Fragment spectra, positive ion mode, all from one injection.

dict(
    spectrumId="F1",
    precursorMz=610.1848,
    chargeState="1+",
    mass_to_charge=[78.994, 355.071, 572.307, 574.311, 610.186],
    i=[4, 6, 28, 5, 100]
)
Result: Reads as siloxane background ion. A better scan would help confirm this. RT = 12.9 min

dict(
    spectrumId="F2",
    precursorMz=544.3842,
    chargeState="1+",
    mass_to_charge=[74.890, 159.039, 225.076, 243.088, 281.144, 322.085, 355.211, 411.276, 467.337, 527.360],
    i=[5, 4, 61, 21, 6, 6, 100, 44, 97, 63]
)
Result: Neutral losses: NH3 to 527.360. Tentative formulas, best first: C29H54NO8+, score 0.80. If right, neutral C29H50O8, [M+NH4]+. Under C29H54NO8+: fragments: 527.360 C29H51O8+, 467.337 C27H47O6+, 411.276 C23H39O6+, 355.211 C19H31O6+, 243.088 C11H15O6+, 225.076 C11H13O5+. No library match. RT = 12.7 min

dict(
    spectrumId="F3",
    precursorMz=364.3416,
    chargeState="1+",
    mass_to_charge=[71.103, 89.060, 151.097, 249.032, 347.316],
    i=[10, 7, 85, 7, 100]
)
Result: [M+NH4]+ of C20H42O4; probably 2-[2-(2-tetradecoxyethoxy)ethoxy]ethanol, CCCCCCCCCCCCCCOCCOCCOCCO or a near isomer. Class: Organooxygen compounds. RT = 12.7 min.
Fragment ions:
  347.316 C20H43O4+
  151.097 C6H15O4+
Chance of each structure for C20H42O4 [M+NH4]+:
  0.70 2-[2-(2-tetradecoxyethoxy)ethoxy]ethanol, CCCCCCCCCCCCCCOCCOCCOCCO
  0.30 something else

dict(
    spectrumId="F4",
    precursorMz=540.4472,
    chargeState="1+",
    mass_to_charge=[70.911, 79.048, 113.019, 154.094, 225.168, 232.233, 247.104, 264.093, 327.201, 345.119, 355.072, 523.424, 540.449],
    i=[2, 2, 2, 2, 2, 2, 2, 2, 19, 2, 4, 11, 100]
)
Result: Tentatively CCCCCCCCCCCCCCOCCOCCOCCOCCOCCOCCOCCO or a related isomer (C28H58O8, [M+NH4]+). Class: Organooxygen compounds. A better scan would help confirm this. RT = 12.3 min.
Fragment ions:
  540.449 C28H62NO8+ (precursor)
  523.424 C28H59O8+
  327.201 C14H31O8+
Chance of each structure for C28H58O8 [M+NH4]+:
  0.56 CCCCCCCCCCCCCCOCCOCCOCCOCCOCCOCCOCCO
  0.44 something else

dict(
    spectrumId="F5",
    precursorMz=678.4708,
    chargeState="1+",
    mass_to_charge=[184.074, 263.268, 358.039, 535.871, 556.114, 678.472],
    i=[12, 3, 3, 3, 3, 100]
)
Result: Ion formula probably C35H69NO9P+. Class: Glycerophospholipids. RT = 12.9 min.
Fragment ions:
  678.472 C35H69NO9P+ (precursor)
  184.074 C5H15NO4P+

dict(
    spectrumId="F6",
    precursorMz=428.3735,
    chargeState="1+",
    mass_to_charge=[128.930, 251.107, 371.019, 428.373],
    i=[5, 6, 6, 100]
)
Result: Ion formula probably C25H50NO4+. RT = 12.3 min

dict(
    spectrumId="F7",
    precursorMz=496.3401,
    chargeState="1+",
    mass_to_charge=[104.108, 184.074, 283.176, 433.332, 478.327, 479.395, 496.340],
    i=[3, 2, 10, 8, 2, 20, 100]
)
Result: Composition C24H51NO7P+; not identified further. A better scan would help confirm this. RT = 12.3 min

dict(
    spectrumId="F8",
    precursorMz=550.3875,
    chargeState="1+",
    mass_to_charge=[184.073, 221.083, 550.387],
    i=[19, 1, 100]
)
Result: Composition C28H57NO7P+; not identified further. Class: Organic phosphoric acids and derivatives. A better scan would help confirm this. RT = 12.3 min.
Fragment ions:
  550.387 C28H57NO7P+ (precursor)
  221.083 C12H13O4+
  184.073 C5H15NO4P+

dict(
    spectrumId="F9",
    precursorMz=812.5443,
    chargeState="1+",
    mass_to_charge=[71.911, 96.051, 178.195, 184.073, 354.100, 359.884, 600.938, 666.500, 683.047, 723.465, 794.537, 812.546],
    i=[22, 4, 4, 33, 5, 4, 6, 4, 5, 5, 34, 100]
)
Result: Ion C44H79NO10P+, likely [M+H]+ of C44H78NO10P; structure open. Class: Glycerophospholipids. RT = 12.3 min.
Fragment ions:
  812.546 C44H79NO10P+ (precursor)
  794.537 C44H77NO9P+
  723.465 C40H68O9P+
  354.100 C19H16NO6+
  184.073 C5H15NO4P+

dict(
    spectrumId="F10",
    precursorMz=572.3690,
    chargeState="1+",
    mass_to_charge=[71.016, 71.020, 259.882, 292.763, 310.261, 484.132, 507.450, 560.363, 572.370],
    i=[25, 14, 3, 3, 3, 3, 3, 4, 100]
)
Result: Composition C28H56NNaO7P+; not identified further. A better scan would help confirm this. RT = 12.4 min

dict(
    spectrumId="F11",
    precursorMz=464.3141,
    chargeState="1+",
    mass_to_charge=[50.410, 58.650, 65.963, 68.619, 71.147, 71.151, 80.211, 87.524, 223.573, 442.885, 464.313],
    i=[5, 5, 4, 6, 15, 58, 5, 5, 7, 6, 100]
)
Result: Composition C23H47NO6P+; not identified further. A better scan would help confirm this. RT = 12.7 min

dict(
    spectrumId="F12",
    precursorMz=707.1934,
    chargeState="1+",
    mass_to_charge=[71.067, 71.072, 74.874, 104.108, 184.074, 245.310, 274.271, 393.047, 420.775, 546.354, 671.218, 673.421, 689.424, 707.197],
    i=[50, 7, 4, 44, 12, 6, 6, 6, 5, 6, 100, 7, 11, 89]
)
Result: Neutral losses: HCl to 671.218. Low-mass fragments fit 104.108 C5H14NO+. Formula: undetermined. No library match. RT = 12.5 min

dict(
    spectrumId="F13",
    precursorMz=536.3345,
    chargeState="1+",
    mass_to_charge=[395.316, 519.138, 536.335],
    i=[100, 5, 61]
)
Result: Ion formula probably C26H51NO8P+. Class: Glycerophospholipids. RT = 12.7 min.
Fragment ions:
  536.335 C26H51NO8P+ (precursor)
  395.316 C24H43O4+

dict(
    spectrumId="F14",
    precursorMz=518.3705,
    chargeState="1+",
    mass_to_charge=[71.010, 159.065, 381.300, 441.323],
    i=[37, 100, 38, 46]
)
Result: Tentatively 2,3-diacetyloxypropyl 12-acetyloxyoctadecanoate, CCCCCCC(CCCCCCCCCCC(=O)OCC(COC(C)=O)OC(C)=O)OC(C)=O or a related isomer (C27H48O8, [M+NH4]+). RT = 12.5 min.
Fragment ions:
  441.323 C25H45O6+
  381.300 C23H41O4+
  159.065 C7H11O4+
Chance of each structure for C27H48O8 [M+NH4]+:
  0.39 2,3-diacetyloxypropyl 12-acetyloxyoctadecanoate, CCCCCCC(CCCCCCCCCCC(=O)OCC(COC(C)=O)OC(C)=O)OC(C)=O
  0.07 1,3-diacetyloxypropan-2-yl 12-acetyloxyoctadecanoate, CCCCCCC(CCCCCCCCCCC(=O)OC(COC(C)=O)COC(C)=O)OC(C)=O
  0.04 2,3-diacetyloxypropyl 10-acetyloxyoctadecanoate, CCCCCCCCC(CCCCCCCCC(=O)OCC(COC(C)=O)OC(C)=O)OC(C)=O
  0.50 something else

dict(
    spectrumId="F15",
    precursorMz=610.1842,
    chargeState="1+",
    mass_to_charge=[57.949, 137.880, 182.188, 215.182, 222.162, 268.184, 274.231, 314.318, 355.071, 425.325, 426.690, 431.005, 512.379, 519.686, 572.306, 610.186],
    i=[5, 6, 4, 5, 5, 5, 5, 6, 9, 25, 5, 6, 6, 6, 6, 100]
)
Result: Reads as siloxane background ion. A better scan would help confirm this. RT = 12.2 min

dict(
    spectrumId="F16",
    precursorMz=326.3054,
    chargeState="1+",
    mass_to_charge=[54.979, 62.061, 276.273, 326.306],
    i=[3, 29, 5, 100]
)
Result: Probably NAE 18:1, C20H39NO2, as [M+H]+. RT = 12.4 min.
Fragment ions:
  326.306 C20H40NO2+ (precursor)
  62.061 C2H8NO+

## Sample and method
Organism: Mus musculus
Instrument: Q Exactive
Extract: chloroform lipid extract, 3x diluted
Material: whole brain
Genotype: wild type
Project: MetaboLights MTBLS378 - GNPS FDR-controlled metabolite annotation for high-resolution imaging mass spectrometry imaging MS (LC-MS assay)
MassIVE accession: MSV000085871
